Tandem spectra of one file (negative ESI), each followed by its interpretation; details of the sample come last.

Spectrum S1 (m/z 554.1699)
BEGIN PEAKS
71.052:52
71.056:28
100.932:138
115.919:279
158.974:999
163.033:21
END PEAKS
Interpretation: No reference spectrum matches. Candidate ion formulas, none certain: C17H36N3O13S2- 0.38. Observed at 1.3 min. Energy setting: 21.5.

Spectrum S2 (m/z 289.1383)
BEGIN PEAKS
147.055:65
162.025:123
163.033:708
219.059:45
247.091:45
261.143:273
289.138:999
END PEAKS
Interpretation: Assigned ions: 261.143 C15H21N2S-, 247.091 C13H15N2OS-, 163.033 C8H7N2S-, 147.055 C8H7N2O-. Ion C16H21N2OS-, likely [M-H]- of C16H22N2OS; structure open. (p = 0.89). Observed at 1.4 min. Energy setting: 21.5.

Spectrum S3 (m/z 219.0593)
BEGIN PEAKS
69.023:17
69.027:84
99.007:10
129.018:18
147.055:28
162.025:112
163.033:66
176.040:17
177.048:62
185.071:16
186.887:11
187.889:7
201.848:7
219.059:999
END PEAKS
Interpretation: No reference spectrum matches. No confident formula. Losses from the precursor: H2S to 185.071, C2H2O to 177.048. Observed at 1.5 min. Energy setting: 21.5.

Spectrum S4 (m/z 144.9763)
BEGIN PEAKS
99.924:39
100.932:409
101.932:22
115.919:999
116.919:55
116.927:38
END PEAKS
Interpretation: Likely inorganic or metal-containing ion. (p = 0.80) The spectrum may be mixed. Observed at 2.0 min. Energy setting: 21.5.

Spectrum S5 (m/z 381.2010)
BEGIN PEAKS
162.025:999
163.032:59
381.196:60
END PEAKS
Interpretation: Best ion formula, uncertain: C23H29N2OS-. (p = 0.65). Observed at 2.1 min. Energy setting: 21.5.
Chance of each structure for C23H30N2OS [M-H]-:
  Cc1ccc2nc(SCc3cc(C(C)(C)C)c(O)c(C(C)(C)C)c3)[nH]c2c1 (in silico), p=0.15
  other, p=0.85

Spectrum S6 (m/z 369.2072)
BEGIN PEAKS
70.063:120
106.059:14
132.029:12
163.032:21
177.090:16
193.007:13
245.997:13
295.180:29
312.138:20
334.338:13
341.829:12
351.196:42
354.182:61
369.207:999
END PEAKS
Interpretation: Best ion formula, uncertain: C23H29O4-. The spectrum may be mixed. Observed at 2.2 min. Energy setting: 21.5.

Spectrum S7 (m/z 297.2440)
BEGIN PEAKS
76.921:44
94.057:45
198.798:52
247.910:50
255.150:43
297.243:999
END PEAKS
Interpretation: Best ion formula, uncertain: C18H33O3-. Observed at 2.3 min. Energy setting: 21.5.

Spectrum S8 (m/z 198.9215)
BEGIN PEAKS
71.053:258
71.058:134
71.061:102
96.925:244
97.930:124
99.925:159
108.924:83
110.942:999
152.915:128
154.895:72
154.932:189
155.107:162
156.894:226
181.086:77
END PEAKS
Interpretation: Likely inorganic or metal-containing ion. (p = 0.80) The spectrum may be mixed. Observed at 2.5 min. Energy setting: 21.5.

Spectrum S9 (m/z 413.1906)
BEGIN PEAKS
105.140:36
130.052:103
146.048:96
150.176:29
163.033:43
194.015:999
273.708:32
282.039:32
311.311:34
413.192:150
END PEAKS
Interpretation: Ion C23H29N2O3S-, likely [M-H]- of C23H30N2O3S; structure open. (p = 0.71). Observed at 2.8 min. Energy setting: 21.5.
Chance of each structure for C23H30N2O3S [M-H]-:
  Cc1ccc2nc(S(=O)(=O)Cc3cc(C(C)(C)C)c(O)c(C(C)(C)C)c3)[nH]c2c1 (in silico), p=0.15
  other, p=0.85

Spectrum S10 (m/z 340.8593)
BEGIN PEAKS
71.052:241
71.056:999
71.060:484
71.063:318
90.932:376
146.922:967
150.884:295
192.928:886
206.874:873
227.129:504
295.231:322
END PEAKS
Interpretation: Likely inorganic or metal-containing ion. (p = 0.80) The spectrum may be mixed. Observed at 3.0 min. Energy setting: 21.5.

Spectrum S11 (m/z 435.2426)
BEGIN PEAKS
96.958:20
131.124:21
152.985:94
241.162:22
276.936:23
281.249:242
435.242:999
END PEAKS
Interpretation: Best ion formula, uncertain: C21H39O7S-. (p = 0.72). Observed at 3.6 min. Energy setting: 21.5.

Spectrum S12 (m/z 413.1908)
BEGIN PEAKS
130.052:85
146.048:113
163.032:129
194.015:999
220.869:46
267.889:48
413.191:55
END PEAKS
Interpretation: Ion C23H29N2O3S-, likely [M-H]- of C23H30N2O3S; structure open. (p = 0.72). Observed at 3.7 min. Energy setting: 21.5.
Chance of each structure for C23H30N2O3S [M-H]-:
  Cc1ccc2nc(S(=O)(=O)Cc3cc(C(C)(C)C)c(O)c(C(C)(C)C)c3)[nH]c2c1 (in silico), p=0.15
  other, p=0.85

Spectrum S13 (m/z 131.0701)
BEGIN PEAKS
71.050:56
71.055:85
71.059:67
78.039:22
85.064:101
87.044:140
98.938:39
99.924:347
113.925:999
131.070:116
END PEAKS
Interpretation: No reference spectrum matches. No confident formula. The spectrum may be mixed. Observed at 3.9 min. Energy setting: 21.5.

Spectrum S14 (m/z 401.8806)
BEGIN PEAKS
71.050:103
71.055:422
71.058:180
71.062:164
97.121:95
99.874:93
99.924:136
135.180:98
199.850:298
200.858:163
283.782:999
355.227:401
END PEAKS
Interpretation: Likely inorganic or metal-containing ion. (p = 0.80). Observed at 3.9 min. Energy setting: 21.5.

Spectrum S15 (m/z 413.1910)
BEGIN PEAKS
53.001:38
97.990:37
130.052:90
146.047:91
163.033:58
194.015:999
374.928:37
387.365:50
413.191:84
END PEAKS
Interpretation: Assigned ions: 163.033 C8H7N2S-, 130.052 C5H8NO3-. Ion C23H29N2O3S-, likely [M-H]- of C23H30N2O3S; structure open. (p = 0.71). Observed at 4.2 min. Energy setting: 21.5.
Chance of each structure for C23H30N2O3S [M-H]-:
  Cc1ccc2nc(S(=O)(=O)Cc3cc(C(C)(C)C)c(O)c(C(C)(C)C)c3)[nH]c2c1 (in silico), p=0.15
  other, p=0.85

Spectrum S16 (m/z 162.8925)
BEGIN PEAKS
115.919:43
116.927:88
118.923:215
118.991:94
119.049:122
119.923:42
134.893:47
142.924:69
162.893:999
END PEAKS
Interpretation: Likely inorganic or metal-containing ion. This scan alone may not settle the call. (p = 0.78) The spectrum may be mixed. Observed at 4.2 min. Energy setting: 21.5.

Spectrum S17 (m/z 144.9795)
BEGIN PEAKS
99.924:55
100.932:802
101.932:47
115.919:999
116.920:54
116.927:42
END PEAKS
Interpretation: Likely inorganic or metal-containing ion. (p = 0.80) The spectrum may be mixed. Observed at 4.3 min. Energy setting: 21.5.

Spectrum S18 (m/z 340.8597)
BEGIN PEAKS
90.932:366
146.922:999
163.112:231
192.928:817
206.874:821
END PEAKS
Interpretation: Likely inorganic or metal-containing ion. (p = 0.80) The spectrum may be mixed. Observed at 4.5 min. Energy setting: 21.5.

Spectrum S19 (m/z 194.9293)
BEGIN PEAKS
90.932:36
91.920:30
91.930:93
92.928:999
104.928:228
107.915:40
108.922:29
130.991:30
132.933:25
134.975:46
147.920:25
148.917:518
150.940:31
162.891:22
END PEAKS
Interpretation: Likely inorganic or metal-containing ion. (p = 0.80) The spectrum may be mixed. Observed at 4.7 min. Energy setting: 21.5.

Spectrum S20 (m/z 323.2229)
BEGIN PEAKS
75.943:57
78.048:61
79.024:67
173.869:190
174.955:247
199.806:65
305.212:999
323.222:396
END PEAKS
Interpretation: Ion C19H31O4-, likely [M-H]- of C19H32O4; structure open. This scan alone may not settle the call. (p = 0.79). Observed at 4.8 min. Energy setting: 21.5.
Chance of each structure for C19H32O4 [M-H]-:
  CC12CCC3C(CCC4CCCCC43C)C1C(O)(O)C(O)(O)C2, p=0.08
  other, p=0.92

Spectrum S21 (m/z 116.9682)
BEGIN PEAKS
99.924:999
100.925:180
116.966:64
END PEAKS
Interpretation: Likely inorganic or metal-containing ion. This scan alone may not settle the call. (p = 0.78) The spectrum may be mixed. Observed at 4.9 min. Energy setting: 21.5.

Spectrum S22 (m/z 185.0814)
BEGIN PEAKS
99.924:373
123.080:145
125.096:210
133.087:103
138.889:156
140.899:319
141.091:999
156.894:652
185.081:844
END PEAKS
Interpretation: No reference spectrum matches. No confident formula. Losses from the precursor: CO2 to 141.091. Observed at 5.1 min. Energy setting: 21.5.

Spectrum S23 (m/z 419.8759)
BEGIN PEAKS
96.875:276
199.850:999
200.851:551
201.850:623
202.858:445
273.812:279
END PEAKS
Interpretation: Likely inorganic or metal-containing ion. (p = 0.65) The spectrum may be mixed. Observed at 5.1 min. Energy setting: 21.5.

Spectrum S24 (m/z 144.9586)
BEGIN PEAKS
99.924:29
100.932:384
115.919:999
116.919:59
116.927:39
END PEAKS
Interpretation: Likely inorganic or metal-containing ion. (p = 0.80) The spectrum may be mixed. Observed at 5.2 min. Energy setting: 21.5.

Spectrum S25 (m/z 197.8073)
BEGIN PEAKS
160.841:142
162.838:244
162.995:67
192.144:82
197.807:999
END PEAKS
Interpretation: Likely inorganic or metal-containing ion. (p = 0.65). Observed at 5.3 min. Energy setting: 21.5.

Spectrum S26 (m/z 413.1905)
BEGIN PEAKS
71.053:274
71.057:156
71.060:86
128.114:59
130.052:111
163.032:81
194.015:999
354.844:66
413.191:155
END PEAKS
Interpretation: Best ion formula, uncertain: C23H29N2O3S-. This scan alone may not settle the call. (p = 0.70). Observed at 5.4 min. Energy setting: 21.5.
Chance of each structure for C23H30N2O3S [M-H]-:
  Cc1ccc2nc(S(=O)(=O)Cc3cc(C(C)(C)C)c(O)c(C(C)(C)C)c3)[nH]c2c1 (in silico), p=0.10
  other, p=0.90

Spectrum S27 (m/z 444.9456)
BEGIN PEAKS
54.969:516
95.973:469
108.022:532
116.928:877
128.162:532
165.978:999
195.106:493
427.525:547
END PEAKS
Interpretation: Likely inorganic or metal-containing ion. (p = 0.65). Observed at 5.4 min. Energy setting: 21.5.

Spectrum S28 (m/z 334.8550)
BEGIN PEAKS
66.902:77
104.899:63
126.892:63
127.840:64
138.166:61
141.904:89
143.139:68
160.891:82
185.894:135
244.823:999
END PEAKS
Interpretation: Likely inorganic or metal-containing ion. This scan alone may not settle the call. (p = 0.78). Observed at 5.5 min. Energy setting: 21.5.

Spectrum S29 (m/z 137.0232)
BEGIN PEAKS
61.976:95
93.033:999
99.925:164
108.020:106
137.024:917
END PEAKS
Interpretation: Likely inorganic or metal-containing ion. This scan alone may not settle the call. (p = 0.78) The spectrum may be mixed. Observed at 5.8 min. Energy setting: 21.5.

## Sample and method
Species: Solanum lycopersicum
Instrument: Thermo Q Exactive Plus Orbitrap
Method: C30 reversed phase, negative mode
Material: roots
Treatment: control (no waterlogging)
Extract: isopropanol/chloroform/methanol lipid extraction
Strain: Moneymaker
Sample: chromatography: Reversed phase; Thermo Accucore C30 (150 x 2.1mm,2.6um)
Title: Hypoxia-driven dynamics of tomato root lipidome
